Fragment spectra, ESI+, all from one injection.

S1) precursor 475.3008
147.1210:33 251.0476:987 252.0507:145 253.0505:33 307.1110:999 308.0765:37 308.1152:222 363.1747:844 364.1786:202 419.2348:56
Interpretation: Likely formula C28H43O4P ([M+H]+, ion C28H44O4P+). It comes off at 8.4 min.

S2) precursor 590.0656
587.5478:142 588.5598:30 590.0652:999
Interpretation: Reads as inorganic or metal-containing ion. This scan alone may not settle the call. Estimated probability 0.65. It comes off at 10.7 min.

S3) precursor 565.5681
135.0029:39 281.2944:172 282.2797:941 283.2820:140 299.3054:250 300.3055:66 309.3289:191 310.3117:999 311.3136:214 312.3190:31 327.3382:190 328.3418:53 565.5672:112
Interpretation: Fragments: 327.3382 C20H43N2O+, 310.3117 C20H40NO+, 299.3054 C18H39N2O+, 282.2797 C18H36NO+. [M+H]+ of C36H72N2O2; a weak lead is N-[2-(hexadecanoylamino)ethyl]octadecanamide, CCCCCCCCCCCCCCCCCC(=O)NCCNC(=O)CCCCCCCCCCCCCCC or something close to it. Class: Fatty Acyls. Estimated probability 0.58. It comes off at 13.1 min.
Possible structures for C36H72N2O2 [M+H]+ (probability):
  N-[2-(hexadecanoylamino)ethyl]octadecanamide, CCCCCCCCCCCCCCCCCC(=O)NCCNC(=O)CCCCCCCCCCCCCCC: 0.58
  none of these: 0.42

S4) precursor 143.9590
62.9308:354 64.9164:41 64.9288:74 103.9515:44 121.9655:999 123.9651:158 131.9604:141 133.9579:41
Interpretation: Reads as inorganic or metal-containing ion. Estimated probability 0.80. It comes off at 11.8 min.

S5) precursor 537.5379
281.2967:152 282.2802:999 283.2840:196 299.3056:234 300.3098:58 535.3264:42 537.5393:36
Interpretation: [M+H]+ of C34H68N2O2; a weak lead is N-[2-(hexadecanoylamino)ethyl]hexadecanamide, CCCCCCCCCCCCCCCC(=O)NCCNC(=O)CCCCCCCCCCCCCCC or something close to it. Class: Fatty Acyls. Estimated probability 0.68. It comes off at 12.0 min.
Possible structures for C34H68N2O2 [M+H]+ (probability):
  N-[2-(hexadecanoylamino)ethyl]hexadecanamide, CCCCCCCCCCCCCCCC(=O)NCCNC(=O)CCCCCCCCCCCCCCC: 0.68
  none of these: 0.32

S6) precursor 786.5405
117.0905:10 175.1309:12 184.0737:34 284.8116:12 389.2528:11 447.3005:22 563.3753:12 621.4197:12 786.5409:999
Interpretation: Best ion formula, uncertain: C46H77NO7P+. This scan alone may not settle the call. Estimated probability 0.71. It comes off at 10.1 min.

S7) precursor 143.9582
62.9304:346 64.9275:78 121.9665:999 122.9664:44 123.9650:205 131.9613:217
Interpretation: Reads as inorganic or metal-containing ion. Estimated probability 0.80. It comes off at 12.1 min.

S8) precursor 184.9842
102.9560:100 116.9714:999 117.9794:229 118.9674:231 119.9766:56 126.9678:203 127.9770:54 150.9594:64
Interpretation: Reads as inorganic or metal-containing ion. Estimated probability 0.80. It comes off at 11.3 min.

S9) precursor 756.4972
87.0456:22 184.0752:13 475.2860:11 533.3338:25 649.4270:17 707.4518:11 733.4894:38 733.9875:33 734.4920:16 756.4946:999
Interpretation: Best ion formula, uncertain: C44H71NO7P+. This scan alone may not settle the call. It comes off at 10.3 min.

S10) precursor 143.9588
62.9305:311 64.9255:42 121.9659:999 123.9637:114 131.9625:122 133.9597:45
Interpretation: Reads as inorganic or metal-containing ion. Estimated probability 0.80. It comes off at 12.8 min.

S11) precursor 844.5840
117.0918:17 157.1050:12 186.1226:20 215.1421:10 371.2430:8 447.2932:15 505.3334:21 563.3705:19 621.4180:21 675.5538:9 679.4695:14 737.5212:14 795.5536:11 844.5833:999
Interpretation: Best ion formula, uncertain: C47H84NNaO8P+. It comes off at 10.5 min.

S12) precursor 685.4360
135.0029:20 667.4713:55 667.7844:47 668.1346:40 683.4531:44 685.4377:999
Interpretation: Best ion formula, uncertain: C42H63NaO4P+. This ion alone may not settle the call. It comes off at 11.8 min.

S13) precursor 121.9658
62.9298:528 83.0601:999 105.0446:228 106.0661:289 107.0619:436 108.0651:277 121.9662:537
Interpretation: Unknown. It comes off at 13.1 min.

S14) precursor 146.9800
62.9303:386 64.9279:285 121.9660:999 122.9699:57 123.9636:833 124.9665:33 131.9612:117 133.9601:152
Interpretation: Reads as inorganic or metal-containing ion. Estimated probability 0.80. It comes off at 13.2 min.

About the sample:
Source given for the study: food fermentation metagenome
Instrument: maXis
Preparation in this study: Standard ethanol extraction; C18 reversed-phase UHPLC on a Bruker maXis Impact, positive polarity LC-MS/MS.
Food category: Cheese_NFS
Extract: ethanol
Method: C18 RP-UHPLC, positive, maXis Impact
Material: gouda cheese
Study: GFOP - Food - Plate7 cheese
Tags: Global FoodOmics Food cheese untargeted
Accession: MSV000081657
